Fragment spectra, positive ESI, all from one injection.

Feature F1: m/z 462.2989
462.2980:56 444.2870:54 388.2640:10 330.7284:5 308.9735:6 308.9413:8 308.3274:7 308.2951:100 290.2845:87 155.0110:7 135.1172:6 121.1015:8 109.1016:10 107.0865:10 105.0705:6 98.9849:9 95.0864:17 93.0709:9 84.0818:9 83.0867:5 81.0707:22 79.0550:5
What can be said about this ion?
Ion formula C23H45NO6P+; adduct and structure open. Eluted at 5.7 min.

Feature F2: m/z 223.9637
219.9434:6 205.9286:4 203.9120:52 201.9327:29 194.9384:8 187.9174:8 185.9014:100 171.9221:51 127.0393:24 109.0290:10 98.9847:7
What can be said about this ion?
Likely inorganic or metal-containing ion. Eluted at 0.7 min.

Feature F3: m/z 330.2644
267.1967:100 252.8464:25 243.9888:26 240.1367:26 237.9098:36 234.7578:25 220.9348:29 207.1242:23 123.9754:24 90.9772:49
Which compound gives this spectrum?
Ion formula C18H36NO4+; adduct and structure open. Eluted at 5.0 min.

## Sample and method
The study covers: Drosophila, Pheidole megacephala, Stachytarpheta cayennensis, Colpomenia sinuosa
MS platform: Q Exactive
Preparation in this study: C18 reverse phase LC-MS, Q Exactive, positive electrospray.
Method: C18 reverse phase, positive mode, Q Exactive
Latitude and longitude as deposited: 21.64 N, 158.06 W
Extract: methanol-water (4:1)
Material: insect
Data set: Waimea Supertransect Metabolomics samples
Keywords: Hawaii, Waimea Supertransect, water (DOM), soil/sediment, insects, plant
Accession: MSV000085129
